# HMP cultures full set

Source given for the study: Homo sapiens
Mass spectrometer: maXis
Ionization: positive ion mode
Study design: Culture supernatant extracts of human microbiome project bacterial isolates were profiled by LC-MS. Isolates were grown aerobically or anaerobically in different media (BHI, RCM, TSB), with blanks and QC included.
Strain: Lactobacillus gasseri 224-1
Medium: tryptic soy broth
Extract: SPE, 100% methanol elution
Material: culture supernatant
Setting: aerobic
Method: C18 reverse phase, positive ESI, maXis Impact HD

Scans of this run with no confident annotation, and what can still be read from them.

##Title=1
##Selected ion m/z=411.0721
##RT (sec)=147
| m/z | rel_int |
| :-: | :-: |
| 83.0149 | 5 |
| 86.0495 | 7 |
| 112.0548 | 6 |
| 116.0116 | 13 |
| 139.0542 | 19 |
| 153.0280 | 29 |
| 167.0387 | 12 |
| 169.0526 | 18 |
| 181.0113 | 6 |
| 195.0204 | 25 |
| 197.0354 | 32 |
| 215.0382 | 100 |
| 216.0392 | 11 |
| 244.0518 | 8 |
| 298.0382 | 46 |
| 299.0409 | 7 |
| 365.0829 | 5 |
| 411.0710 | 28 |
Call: Ranked ion formulas (unconfirmed): C20H13F2N4O2S+ (score 0.83, explains 93%). The first would be C20H12F2N4O2S as [M+H]+. Under C20H13F2N4O2S+: assigned ions: 365.0829 C19H11F2N4O2+, 195.0204 C8H7N2O2S+, 112.0548 C6H7FN+.

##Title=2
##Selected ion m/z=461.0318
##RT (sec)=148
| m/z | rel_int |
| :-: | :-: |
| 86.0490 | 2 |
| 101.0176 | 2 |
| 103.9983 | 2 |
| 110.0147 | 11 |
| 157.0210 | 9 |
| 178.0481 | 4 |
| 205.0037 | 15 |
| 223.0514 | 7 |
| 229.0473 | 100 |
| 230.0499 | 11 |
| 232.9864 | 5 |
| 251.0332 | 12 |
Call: Ranked ion formulas (unconfirmed): C16H17N2O10S2+ (score 0.10, explains 94%).

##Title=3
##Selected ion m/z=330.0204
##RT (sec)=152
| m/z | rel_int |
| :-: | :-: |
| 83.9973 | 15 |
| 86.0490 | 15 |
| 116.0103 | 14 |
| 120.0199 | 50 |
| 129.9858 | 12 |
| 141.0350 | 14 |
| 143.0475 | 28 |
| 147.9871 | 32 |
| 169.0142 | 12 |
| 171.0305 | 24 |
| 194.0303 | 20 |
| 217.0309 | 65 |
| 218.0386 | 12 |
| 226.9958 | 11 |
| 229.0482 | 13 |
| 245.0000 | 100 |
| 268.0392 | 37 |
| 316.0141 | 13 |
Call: Ranked ion formulas (unconfirmed): C12H13NO6PS+ (score 0.33, explains 89%).

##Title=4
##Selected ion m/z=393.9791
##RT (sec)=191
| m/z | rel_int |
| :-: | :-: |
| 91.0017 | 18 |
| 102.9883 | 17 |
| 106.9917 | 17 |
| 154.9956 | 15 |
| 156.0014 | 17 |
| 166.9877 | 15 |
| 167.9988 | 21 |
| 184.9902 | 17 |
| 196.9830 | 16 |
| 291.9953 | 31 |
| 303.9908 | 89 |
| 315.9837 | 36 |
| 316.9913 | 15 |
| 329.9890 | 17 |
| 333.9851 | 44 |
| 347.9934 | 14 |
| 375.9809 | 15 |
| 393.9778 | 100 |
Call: Ranked ion formulas (unconfirmed): C14H8N3O7S2+ (score 0.19, explains 87%).

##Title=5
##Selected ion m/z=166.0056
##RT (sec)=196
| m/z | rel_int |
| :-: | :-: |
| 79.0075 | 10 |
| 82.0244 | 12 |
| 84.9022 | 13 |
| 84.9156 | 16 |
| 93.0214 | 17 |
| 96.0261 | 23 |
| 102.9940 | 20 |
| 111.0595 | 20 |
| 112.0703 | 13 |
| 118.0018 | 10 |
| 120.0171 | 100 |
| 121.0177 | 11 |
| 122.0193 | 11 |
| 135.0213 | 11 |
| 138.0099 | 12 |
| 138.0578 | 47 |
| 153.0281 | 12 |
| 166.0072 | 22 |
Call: Losses from the precursor: CO to 138.0099, CH4S to 118.0018.

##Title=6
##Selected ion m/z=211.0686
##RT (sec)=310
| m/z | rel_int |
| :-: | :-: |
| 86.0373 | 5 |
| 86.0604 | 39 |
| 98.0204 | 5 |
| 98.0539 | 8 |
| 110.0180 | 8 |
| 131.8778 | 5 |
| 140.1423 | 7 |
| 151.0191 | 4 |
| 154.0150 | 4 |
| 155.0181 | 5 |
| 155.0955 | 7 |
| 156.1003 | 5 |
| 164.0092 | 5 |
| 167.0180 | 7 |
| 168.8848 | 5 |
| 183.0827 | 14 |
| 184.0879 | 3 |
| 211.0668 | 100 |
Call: Low-mass fragments fit 86.0604 C4H8NO+.

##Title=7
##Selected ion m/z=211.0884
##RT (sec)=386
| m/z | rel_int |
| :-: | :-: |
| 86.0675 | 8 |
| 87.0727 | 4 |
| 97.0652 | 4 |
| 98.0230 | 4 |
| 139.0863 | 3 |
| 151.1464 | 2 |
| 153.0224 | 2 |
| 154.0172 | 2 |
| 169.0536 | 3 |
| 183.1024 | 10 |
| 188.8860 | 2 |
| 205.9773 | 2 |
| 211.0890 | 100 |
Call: Low-mass fragments fit 97.0652 C6H9O+.

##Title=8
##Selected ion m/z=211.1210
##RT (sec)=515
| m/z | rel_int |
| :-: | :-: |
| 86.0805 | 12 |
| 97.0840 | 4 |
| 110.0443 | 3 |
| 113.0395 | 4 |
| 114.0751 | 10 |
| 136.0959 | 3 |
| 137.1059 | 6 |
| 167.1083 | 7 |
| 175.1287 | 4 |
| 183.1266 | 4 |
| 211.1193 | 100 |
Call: Losses from the precursor: CO to 183.1266. Low-mass fragments fit 136.0959 C5H14NO3+.

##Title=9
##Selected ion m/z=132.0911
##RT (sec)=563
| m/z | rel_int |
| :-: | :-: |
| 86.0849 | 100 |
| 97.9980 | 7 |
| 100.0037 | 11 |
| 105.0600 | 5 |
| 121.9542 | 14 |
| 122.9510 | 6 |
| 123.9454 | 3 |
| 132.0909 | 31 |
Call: Losses from the precursor: CH2O2 to 86.0849.
